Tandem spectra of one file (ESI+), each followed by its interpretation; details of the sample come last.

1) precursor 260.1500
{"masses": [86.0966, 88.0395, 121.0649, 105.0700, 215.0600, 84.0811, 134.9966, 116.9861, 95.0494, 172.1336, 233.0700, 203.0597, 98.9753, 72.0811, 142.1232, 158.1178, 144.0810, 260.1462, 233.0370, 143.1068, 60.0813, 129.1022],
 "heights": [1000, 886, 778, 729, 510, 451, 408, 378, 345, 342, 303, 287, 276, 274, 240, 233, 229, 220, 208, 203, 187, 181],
 "ann": ["", "", "C8H9O+ (loss of C4H13NO4)", "C8H9+ (loss of C4H13NO5)", "", "", "", "", "C6H7O+ (loss of C6H15NO4)", "C9H18NO2+ (loss of C3H4O3)", "", "", "", "", "", "C8H16NO2+ (loss of C4H6O3)", "", "", "", "C8H15O2+ (loss of C4H7NO3)", "", ""]}
Assignment: Best ion formula, uncertain: C12H22NO5+. This scan alone may not settle the call. Eluted at 1.4 min.

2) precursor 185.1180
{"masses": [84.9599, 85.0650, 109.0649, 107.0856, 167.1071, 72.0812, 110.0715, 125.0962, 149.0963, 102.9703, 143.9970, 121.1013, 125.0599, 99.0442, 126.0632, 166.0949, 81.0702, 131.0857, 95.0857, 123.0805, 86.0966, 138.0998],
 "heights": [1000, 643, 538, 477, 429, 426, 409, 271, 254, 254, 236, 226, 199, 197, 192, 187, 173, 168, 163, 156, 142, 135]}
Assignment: Neutral losses: H2O to 167.1071, 2 H2O to 149.0963, 3 H2O to 131.0857. By mass alone: 107.0856 C8H11+, 95.0857 C7H11+, 81.0702 C6H9+. Eluted at 1.4 min.

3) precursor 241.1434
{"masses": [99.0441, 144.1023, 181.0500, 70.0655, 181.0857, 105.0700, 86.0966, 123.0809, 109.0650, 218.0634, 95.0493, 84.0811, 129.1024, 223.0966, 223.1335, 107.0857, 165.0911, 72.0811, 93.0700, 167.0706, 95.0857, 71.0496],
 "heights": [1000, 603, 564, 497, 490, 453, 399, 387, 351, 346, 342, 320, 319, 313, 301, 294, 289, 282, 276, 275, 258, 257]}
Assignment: Neutral losses: H2O to 223.1335, C6H10O4 to 95.0857. By mass alone: 123.0809 C8H11O+, 107.0857 C8H11+, 105.0700 C8H9+, 95.0857 C7H11+, 93.0700 C7H9+, 86.0966 C5H12N+, 84.0811 C5H10N+, 72.0811 C4H10N+, 71.0496 C4H7O+, 70.0655 C4H8N+. Possible markers: 86.0966 (leucine or isoleucine immonium), 84.0811 (lysine or pipecolate immonium), 70.0655 (proline immonium). Eluted at 1.5 min.

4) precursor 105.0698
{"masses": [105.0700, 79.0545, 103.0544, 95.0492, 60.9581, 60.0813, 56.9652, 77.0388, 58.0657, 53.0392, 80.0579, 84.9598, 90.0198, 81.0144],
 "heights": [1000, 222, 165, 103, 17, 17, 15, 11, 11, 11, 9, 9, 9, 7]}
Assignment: The ion is C8H9+. Eluted at 1.5 min.

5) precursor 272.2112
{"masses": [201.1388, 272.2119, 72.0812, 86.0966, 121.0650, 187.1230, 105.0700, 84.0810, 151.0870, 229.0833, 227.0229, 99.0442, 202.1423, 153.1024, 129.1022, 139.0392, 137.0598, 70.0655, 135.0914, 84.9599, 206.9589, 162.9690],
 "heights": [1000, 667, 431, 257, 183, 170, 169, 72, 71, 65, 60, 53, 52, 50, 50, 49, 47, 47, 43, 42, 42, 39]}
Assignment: By mass alone: 105.0700 C8H9+, 86.0966 C5H12N+, 84.0810 C5H10N+, 72.0812 C4H10N+. Possible markers: 86.0966 (leucine or isoleucine immonium). Eluted at 1.6 min.

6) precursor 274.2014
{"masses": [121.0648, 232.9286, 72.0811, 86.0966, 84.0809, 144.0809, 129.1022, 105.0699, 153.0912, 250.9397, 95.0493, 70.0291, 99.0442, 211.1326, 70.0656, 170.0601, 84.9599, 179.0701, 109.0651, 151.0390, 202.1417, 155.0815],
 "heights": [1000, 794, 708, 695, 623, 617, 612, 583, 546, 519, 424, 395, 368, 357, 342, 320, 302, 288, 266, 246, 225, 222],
 "ann": ["C8H9O+ (loss of C6H19NO3)", "", "C4H10N+", "C5H12N+ (loss of C9H16O4)", "C5H10N+ (loss of C9H18O4)", "C10H10N+ (loss of C4H18O4)", "", "C8H9+ (loss of C6H19NO4)", "", "", "C6H7O+ (loss of C8H21NO3)", "C3H4NO+", "C5H7O2+ (loss of C9H21NO2)", "C12H19O3+ (loss of C2H9NO)", "C4H8N+", "", "", "", "C7H9O+ (loss of C7H19NO3)", "", "", ""]}
Assignment: Best ion formula, uncertain: C14H28NO4+. This scan alone may not settle the call. Eluted at 1.7 min.

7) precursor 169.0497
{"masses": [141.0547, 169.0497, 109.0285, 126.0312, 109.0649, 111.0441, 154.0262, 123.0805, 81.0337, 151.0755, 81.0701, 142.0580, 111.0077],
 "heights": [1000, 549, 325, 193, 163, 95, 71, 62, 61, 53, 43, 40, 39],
 "ann": ["C7H9O3+ (loss of CO)", "C8H9O4+ precursor", "C6H5O2+ (loss of C2H4O2)", "C6H6O3+•", "", "C6H7O2+ (loss of C2H2O2)", "", "", "C5H5O+ (loss of C3H4O3)", "", "C6H9+ (loss of C2O4)", "", ""]}
Assignment: Likely formula C8H8O4 ([M+H]+, ion C8H9O4+). Eluted at 1.7 min.
Chance of each structure for C8H8O4 [M+H]+: 2,6-Dimethoxyquinone, COC1=CC(=O)C=C(OC)C1=O: 30%; 2,5-Dimethoxy-1,4-benzoquinone, COC1=CC(=O)C(OC)=CC1=O: 17%; 4,5-dimethoxycyclohexa-3,5-diene-1,2-dione, COC1=CC(=O)C(=O)C=C1OC: 9%; 3,5-dimethoxycyclohexa-3,5-diene-1,2-dione, COC1=CC(=O)C(=O)C(OC)=C1: 5%; not listed: 39%

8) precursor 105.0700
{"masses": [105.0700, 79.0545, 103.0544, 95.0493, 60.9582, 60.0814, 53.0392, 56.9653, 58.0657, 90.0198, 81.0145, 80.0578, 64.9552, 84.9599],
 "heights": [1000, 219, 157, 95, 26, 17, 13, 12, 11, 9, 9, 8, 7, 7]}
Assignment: The ion is C8H9+. Possibly formed in the source. Eluted at 1.7 min.

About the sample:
Organism or sample type: Homo sapiens
Acquired on: Q Exactive
This injection: method: C18 positive ESI, Q Exactive; clinical group: healthy; extract: ethanol-water (9:1); material: vagina
Study: Amerindians UrbanizationGradient
Keywords: feces, urine, skin, urban
